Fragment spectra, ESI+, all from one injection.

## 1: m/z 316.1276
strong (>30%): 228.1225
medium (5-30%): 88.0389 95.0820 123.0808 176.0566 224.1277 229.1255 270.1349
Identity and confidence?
Low-mass fragments fit 88.0389 C3H6NO2+. Ranked ion formulas (unconfirmed): C14H23NO5P+ (score 0.12, explains 78%). Elutes at 46 s.

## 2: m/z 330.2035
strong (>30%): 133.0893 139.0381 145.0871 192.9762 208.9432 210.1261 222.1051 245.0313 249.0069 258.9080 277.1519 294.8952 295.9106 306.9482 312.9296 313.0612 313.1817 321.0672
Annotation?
Best ion formula, uncertain: C20H28NO3+. This scan alone may not settle the call. Some main peaks are unassigned, so the spectrum may be mixed. Elutes at 123 s.

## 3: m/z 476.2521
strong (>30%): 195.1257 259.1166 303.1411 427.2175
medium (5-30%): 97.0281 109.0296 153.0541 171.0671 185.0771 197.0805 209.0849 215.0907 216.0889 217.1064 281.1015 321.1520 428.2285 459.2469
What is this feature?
Ranked ion formulas (unconfirmed): C22H38NO10+ (score 0.12, explains 92%). Elutes at 137 s.

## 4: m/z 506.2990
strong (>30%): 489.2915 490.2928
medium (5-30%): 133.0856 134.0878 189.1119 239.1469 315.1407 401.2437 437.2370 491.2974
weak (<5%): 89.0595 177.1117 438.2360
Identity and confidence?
Best ion formula, uncertain: C25H40N5O6+. The call may need more than this one scan. (p = 0.54). Elutes at 156 s.
Peak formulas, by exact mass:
  438.2360 C20H32N5O6+ (C5H8 lost)
  437.2370 C21H33N4O6+ (C4H7N lost)
  315.1407 C22H19O2+ (C3H21N5O4 lost)
  239.1469 C10H23O6+

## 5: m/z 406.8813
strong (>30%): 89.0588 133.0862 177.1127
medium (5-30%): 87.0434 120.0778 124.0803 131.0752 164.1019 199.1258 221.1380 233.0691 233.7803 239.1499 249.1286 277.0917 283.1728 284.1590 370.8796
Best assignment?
Low-mass fragments fit 89.0588 C4H9O2+, 87.0434 C4H7O2+. Commonly read as 89.0588 (polyethylene glycol unit), though other structures fit. Elutes at 216 s.

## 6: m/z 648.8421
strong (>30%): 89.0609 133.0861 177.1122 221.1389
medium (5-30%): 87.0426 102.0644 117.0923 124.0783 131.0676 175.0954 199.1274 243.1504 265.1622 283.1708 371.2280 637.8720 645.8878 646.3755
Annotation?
Low-mass fragments fit 102.0644 C3H8N3O+, 89.0609 C4H9O2+, 87.0426 C4H7O2+. Commonly read as 89.0609 (polyethylene glycol unit), though other structures fit. Elutes at 220 s.

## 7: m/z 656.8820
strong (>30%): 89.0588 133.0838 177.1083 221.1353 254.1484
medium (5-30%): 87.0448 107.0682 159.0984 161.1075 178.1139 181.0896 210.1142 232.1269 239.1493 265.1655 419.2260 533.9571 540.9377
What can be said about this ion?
Low-mass fragments fit 89.0588 C4H9O2+, 87.0448 C4H7O2+. Commonly read as 89.0588 (polyethylene glycol unit), though other structures fit. Elutes at 222 s.

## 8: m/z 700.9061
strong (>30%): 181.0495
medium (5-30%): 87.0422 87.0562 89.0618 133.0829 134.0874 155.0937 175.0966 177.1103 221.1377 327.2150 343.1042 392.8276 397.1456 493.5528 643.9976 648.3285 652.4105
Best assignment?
Low-mass fragments fit 87.0562 C3H7N2O+. Elutes at 225 s.

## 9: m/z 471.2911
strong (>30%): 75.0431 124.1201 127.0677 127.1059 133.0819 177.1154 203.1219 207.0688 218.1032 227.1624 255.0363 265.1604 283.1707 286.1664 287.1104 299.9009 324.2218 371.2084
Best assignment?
Low-mass fragments fit 75.0431 C3H7O2+. Elutes at 241 s.

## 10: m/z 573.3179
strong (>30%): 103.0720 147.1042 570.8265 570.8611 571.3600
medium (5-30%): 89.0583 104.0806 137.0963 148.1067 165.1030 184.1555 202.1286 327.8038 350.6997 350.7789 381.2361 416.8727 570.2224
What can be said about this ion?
Low-mass fragments fit 148.1067 C5H14N3O2+, 104.0806 C3H10N3O+, 89.0583 C4H9O2+. Commonly read as 89.0583 (polyethylene glycol unit), though other structures fit. Elutes at 262 s.

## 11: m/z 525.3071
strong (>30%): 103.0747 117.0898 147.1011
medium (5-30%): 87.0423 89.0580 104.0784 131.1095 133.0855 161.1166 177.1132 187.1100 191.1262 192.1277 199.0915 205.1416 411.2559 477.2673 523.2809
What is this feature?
Low-mass fragments fit 89.0580 C4H9O2+, 87.0423 C4H7O2+. Commonly read as 89.0580 (polyethylene glycol unit), though other structures fit. Elutes at 269 s.

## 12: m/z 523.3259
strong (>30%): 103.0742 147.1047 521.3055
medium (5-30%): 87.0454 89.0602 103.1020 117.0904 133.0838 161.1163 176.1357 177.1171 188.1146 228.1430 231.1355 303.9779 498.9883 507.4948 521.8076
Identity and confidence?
Low-mass fragments fit 89.0602 C4H9O2+, 87.0454 C4H7O2+. Commonly read as 89.0602 (polyethylene glycol unit), though other structures fit. Elutes at 271 s.

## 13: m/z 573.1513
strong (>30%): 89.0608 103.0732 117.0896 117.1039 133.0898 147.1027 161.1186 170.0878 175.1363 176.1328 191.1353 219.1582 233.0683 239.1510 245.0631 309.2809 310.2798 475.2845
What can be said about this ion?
Low-mass fragments fit 117.1039 C5H13N2O+, 89.0608 C4H9O2+. Commonly read as 89.0608 (polyethylene glycol unit), though other structures fit. Elutes at 362 s.

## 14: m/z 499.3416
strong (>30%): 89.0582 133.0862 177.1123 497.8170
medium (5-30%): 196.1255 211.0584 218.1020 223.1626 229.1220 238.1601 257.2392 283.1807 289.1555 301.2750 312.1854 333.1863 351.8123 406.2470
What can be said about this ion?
Low-mass fragments fit 89.0582 C4H9O2+. Commonly read as 89.0582 (polyethylene glycol unit), though other structures fit. Elutes at 389 s.

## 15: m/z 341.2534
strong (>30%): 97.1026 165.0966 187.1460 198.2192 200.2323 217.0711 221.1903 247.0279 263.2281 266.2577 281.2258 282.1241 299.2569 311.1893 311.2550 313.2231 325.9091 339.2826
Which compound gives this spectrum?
Precursor loses C2H4 to 313.2231, C2H8NO4P to 200.2323. Low-mass fragments fit 97.1026 C7H13+. Elutes at 403 s.

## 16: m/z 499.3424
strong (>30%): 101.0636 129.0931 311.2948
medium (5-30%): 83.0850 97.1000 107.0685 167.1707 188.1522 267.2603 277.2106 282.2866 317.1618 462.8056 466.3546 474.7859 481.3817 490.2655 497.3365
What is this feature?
Low-mass fragments fit 107.0685 C4H11O3+, 97.1000 C7H13+, 83.0850 C6H11+. Elutes at 458 s.

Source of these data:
Organism: Homo sapiens
Mass spectrometer: maXis
Study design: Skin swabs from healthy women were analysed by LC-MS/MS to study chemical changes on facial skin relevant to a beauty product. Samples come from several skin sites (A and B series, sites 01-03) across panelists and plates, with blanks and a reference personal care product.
Method: C18 reverse phase, ESI positive, maXis
Clinical group: healthy
Material: facial skin swab
Extract: ethanol-water 1:1
Dataset: Shiseido skin samples
